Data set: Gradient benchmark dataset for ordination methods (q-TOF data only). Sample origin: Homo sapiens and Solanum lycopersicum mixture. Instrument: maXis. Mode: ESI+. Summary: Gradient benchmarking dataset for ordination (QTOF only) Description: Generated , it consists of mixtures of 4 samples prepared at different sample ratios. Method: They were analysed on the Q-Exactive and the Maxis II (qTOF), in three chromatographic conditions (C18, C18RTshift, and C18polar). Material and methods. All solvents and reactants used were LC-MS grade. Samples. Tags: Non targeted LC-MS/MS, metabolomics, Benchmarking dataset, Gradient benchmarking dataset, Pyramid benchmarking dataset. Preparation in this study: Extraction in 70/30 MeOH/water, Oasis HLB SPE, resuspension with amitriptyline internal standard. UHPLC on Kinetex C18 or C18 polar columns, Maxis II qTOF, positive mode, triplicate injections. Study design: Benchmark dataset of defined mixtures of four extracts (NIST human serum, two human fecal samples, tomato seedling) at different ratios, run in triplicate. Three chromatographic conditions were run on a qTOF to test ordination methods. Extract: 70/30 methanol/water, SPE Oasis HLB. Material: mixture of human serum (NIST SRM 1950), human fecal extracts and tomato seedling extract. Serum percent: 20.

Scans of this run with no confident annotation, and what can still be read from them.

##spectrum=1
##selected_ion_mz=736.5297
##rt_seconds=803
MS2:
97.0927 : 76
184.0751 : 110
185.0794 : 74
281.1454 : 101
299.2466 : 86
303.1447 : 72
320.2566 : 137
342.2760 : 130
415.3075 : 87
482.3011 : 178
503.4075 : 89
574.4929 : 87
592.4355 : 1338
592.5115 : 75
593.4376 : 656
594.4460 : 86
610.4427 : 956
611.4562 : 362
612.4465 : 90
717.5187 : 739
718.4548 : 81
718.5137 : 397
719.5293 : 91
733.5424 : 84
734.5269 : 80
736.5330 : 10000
Ion formula C40H75NNaO9+; adduct and structure open. Another ion of the same compound would help confirm this.

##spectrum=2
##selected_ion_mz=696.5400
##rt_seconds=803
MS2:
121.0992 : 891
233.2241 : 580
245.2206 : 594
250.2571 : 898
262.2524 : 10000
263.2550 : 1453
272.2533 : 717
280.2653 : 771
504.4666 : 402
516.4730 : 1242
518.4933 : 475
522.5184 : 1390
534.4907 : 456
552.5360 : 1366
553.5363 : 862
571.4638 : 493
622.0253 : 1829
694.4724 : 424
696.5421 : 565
Tentatively the lipid HexCer 34:3;O2 (C40H73NO8, [M+H]+). This scan alone may not settle the call.
Assigned peaks: m/z 262.2524 C18H32N+; m/z 518.4933 C34H64NO2+; m/z 552.5360 C35H70NO3+; m/z 696.5421 precursor

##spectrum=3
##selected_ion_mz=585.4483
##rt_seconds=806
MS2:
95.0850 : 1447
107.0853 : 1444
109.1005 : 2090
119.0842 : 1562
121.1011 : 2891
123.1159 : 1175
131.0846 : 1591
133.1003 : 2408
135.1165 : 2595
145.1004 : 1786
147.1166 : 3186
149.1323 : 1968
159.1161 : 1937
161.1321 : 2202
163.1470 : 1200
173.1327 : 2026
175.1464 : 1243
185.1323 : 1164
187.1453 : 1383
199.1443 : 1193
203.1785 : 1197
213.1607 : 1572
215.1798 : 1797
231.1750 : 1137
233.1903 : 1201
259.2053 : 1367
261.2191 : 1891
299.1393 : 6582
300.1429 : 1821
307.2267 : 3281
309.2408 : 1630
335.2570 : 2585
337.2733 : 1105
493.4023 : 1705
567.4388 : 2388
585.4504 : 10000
Ion formula probably C37H61O5+.
Assigned peaks: m/z 95.0850 C7H11+; m/z 107.0853 C8H11+; m/z 109.1005 C8H13+; m/z 119.0842 C9H11+; m/z 121.1011 C9H13+; m/z 123.1159 C9H15+; m/z 131.0846 C10H11+; m/z 133.1003 C10H13+; m/z 135.1165 C10H15+; m/z 145.1004 C11H13+; m/z 147.1166 C11H15+; m/z 149.1323 C11H17+; m/z 159.1161 C12H15+; m/z 161.1321 C12H17+; m/z 163.1470 C12H19+; m/z 173.1327 C13H17+; m/z 185.1323 C14H17+; m/z 203.1785 C15H23+; m/z 215.1798 C16H23+; m/z 233.1903 C16H25O+; m/z 259.2053 C18H27O+; m/z 307.2267 C19H31O3+; m/z 309.2408 C19H33O3+; m/z 335.2570 C21H35O3+; m/z 337.2733 C21H37O3+; m/z 493.4023 C34H53O2+ (loss of C3H8O3); m/z 567.4388 C37H59O4+ (loss of H2O); m/z 585.4504 precursor

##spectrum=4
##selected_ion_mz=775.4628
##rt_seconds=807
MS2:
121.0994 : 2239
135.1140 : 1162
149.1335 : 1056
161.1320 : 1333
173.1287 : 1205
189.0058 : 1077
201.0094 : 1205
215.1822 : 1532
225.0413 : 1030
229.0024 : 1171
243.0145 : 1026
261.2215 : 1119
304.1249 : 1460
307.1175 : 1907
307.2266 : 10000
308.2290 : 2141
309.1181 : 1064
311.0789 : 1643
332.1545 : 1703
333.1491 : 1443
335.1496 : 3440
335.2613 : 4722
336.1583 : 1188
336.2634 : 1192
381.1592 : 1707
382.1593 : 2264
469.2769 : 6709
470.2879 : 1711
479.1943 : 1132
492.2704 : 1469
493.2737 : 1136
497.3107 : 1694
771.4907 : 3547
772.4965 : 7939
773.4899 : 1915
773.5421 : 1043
By mass alone: 161.1320 C12H17+.

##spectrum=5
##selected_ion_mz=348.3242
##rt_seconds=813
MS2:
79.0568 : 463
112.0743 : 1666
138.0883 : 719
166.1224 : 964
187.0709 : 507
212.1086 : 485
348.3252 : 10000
Ion formula probably C23H42NO+.

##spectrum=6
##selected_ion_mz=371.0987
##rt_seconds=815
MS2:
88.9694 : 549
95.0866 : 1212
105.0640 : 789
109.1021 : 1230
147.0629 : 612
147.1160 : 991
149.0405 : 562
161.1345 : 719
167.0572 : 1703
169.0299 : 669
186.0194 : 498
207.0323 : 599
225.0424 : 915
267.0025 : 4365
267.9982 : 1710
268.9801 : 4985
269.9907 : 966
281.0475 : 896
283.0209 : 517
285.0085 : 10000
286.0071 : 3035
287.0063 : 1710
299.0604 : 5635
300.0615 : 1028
Reads as siloxane background ion.

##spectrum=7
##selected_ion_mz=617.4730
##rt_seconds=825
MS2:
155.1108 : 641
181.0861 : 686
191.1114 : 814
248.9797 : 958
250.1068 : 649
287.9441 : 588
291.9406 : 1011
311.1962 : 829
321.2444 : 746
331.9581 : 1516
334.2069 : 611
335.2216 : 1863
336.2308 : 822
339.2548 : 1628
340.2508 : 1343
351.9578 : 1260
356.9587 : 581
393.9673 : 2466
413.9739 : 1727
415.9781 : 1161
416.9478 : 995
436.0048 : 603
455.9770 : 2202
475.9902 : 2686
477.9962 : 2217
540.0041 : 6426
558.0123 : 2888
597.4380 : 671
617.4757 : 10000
Ion formula probably C36H66NaO6+. This scan alone may not settle the call. Some main peaks are unassigned, so the spectrum may be mixed.

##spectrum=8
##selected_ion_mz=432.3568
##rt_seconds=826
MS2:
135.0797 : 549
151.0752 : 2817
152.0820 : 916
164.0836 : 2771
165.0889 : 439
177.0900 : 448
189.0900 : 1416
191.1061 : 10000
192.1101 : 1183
Tentative formulas, best first: C26H46N3O2+ (62% of fragment height); C24H51NO3P+ (59% of fragment height).

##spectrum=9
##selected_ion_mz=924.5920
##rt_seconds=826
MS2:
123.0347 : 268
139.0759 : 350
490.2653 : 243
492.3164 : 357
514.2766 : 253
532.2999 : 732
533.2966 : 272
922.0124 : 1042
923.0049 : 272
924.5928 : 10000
Ion formula probably C50H87NO12P+. This scan alone may not settle the call.
Assigned peaks: m/z 139.0759 C8H11O2+; m/z 492.3164 C24H46NO9+; m/z 924.5928 precursor
Structure candidates for C50H86NO12P [M+H]+, most likely first: PC(DiMe(11,5)/PGE2), CCCCCc1oc(CCCCCCCCCCC(=O)OCC(COP(=O)([O-])OCC[N+](C)(C)C)OC(=O)CCCC=CCC2C(=O)CC(O)C2C=CC(O)CCCCC)c(C)c1C: 14%; CCCCCC=CCC=CCC=CCC=CCCCCCC(=O)OC(COC(=O)CCCC=CCC1C(O)CC(O)OC1C=CC(O)CCCCC)COP(=O)([O-])OCC[N+](C)(C)C: 5%; CCCCCC=CCC=CCC=CCC=CCCCCCC(=O)OCC(COP(=O)([O-])OCC[N+](C)(C)C)OC(=O)CCCC=CCC1C(O)CC(O)OC1C=CC(O)CCCCC: 3%; other: 78%

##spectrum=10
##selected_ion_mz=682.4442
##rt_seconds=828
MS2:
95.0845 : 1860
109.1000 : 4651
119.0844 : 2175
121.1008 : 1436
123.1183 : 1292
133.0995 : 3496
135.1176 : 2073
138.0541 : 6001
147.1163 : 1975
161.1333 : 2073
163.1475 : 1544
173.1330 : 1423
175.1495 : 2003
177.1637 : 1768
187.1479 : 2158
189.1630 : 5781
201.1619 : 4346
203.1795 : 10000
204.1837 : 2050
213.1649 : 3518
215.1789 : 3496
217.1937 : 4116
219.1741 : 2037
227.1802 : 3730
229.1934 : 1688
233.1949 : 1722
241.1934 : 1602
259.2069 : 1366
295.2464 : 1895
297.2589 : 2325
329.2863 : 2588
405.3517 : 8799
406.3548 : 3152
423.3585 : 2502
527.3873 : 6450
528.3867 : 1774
By mass alone: 163.1475 C12H19+, 147.1163 C11H15+, 121.1008 C9H13+, 95.0845 C7H11+.

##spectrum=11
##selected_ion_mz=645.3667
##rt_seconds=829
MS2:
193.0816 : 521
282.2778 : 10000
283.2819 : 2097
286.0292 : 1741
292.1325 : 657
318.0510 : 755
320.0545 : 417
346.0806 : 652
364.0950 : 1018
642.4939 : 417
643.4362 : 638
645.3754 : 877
C36H54ClN2O6+; most likely C36H53ClN2O6 as [M+H]+. No structure assigned.
Assigned peaks: m/z 193.0816 C6H13N2O5+; m/z 282.2778 C18H36NO+; m/z 292.1325 C19H18NO2+; m/z 318.0510 C16H13ClNO4+; m/z 364.0950 C18H19ClNO5+
Structure candidates for C36H53ClN2O6 [M+H]+, most likely first: CCCCCCCCCCCCCCCC(=O)NCCOCc1nc(C)c(C(=O)OC)c(-c2ccccc2Cl)c1C(=O)OCC (in silico): 23%; other: 77%

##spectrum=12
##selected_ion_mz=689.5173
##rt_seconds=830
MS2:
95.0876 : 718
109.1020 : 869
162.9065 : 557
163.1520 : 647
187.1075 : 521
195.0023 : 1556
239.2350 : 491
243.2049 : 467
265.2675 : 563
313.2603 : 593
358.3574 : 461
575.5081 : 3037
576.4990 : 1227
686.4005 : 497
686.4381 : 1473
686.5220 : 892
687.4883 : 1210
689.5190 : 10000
Ion formula probably C37H74N2O7P+. This scan alone may not settle the call.

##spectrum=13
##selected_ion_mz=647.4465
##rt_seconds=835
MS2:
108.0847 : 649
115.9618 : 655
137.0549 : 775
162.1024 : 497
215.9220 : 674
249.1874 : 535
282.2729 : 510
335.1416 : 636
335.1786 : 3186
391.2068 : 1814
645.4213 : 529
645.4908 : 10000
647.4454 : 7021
Ion formula probably C36H64NaO8+. This scan alone may not settle the call.

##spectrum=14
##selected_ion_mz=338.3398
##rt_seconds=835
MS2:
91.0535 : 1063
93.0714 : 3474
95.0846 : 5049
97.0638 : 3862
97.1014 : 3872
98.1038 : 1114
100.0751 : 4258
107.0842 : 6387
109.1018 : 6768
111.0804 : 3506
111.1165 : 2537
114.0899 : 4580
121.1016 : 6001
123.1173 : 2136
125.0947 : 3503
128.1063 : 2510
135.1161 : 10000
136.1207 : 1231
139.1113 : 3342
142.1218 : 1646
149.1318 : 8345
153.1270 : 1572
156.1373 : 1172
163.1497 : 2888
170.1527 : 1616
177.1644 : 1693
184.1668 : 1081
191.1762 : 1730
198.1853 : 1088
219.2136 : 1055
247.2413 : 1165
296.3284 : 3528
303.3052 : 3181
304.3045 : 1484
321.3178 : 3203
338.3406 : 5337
C22H44NO+; most likely C22H43NO as [M+H]+. No structure assigned. Likely class: Fatty Acyls.
Assigned peaks: m/z 91.0535 C7H7+; m/z 95.0846 C7H11+; m/z 97.0638 C6H9O+; m/z 97.1014 C7H13+; m/z 100.0751 C5H10NO+; m/z 109.1018 C8H13+; m/z 111.0804 C7H11O+; m/z 111.1165 C8H15+; m/z 121.1016 C9H13+; m/z 123.1173 C9H15+; m/z 128.1063 C7H14NO+; m/z 135.1161 C10H15+; m/z 139.1113 C9H15O+; m/z 142.1218 C8H16NO+; m/z 149.1318 C11H17+; m/z 153.1270 C10H17O+; m/z 156.1373 C9H18NO+; m/z 170.1527 C10H20NO+; m/z 198.1853 C12H24NO+; m/z 303.3052 C22H39+ (loss of H2O + NH3); m/z 338.3406 precursor

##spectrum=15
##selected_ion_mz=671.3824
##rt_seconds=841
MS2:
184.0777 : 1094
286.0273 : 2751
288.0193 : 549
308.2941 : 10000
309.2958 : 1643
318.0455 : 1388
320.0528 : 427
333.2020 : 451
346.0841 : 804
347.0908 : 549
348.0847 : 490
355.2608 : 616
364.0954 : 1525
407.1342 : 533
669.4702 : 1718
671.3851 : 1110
Ion formula probably C38H56ClN2O6+.
